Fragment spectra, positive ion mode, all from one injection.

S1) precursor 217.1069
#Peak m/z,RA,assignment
83.049,12,C5H7O+
89.060,10,C4H9O2+
111.044,45,C6H7O2+
111.117,12,C8H15+
129.055,18,C6H9O3+
129.070,8,
155.071,69,C8H11O3+
173.081,68,C8H13O4+
199.096,6,C10H15O4+
217.106,100,precursor
What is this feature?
Tentatively Lactone G (AA-DEG), O=C1CCCCC(=O)OCCOCCO1 (C10H16O5, [M+H]+). tR 3.8 min.
Chance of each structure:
  0.65 Lactone G (AA-DEG), O=C1CCCCC(=O)OCCOCCO1 as [M+H]+
  0.07 bis(2-hydroxyethyl) hexanedioate, O=C(CCCCC(=O)OCCO)OCCO as [M+H-H2O]+
  0.06 6-[2-(2-hydroxyethoxy)ethoxy]-6-oxohexanoic acid, O=C(O)CCCCC(=O)OCCOCCO as [M+H-H2O]+
  0.22 none of these

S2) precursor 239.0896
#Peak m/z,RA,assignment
89.060,36,C4H9O2+
95.086,3,C7H11+
105.034,23,C7H5O+
121.101,4,C9H13+
133.086,16,C6H13O3+
163.076,29,C10H11O2+
163.112,3,
174.992,3,
187.238,3,
239.089,100,precursor
What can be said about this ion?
Tentatively Lactone G (AA-DEG), O=C1CCCCC(=O)OCCOCCO1 (C10H16O5, [M+Na]+). This ion alone may not settle the call. tR 3.8 min.

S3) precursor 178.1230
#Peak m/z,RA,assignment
91.054,10,C7H7+
119.049,36,C8H7O+
178.123,100,precursor
What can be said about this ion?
Ion formula C11H16NO+; adduct and structure open. tR 3.8 min.

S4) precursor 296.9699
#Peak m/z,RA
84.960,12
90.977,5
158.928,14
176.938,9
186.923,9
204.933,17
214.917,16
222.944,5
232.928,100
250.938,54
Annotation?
Likely inorganic or metal-containing ion. tR 3.9 min.

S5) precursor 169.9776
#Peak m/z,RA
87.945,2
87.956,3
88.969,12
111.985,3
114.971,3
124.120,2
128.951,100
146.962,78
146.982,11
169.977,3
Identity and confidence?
Likely inorganic or metal-containing ion. tR 3.9 min.

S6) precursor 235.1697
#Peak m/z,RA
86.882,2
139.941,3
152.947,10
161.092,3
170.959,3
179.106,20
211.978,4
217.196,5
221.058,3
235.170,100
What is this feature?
Tentative composition C15H23O2+. tR 3.9 min.

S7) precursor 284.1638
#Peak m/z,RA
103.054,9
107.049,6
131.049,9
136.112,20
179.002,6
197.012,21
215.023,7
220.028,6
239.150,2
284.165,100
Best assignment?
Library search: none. Formula: undetermined. tR 3.9 min.

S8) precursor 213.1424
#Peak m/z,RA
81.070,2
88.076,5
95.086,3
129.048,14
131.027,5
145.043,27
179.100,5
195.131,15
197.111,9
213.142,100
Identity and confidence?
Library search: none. Formula: undetermined. Precursor loses H2O to 195.131. tR 4.0 min.

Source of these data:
MS platform: Q-Exactive
Sample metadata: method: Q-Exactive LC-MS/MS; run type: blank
Study: DOM Scripps Pier - 02162016
Tags: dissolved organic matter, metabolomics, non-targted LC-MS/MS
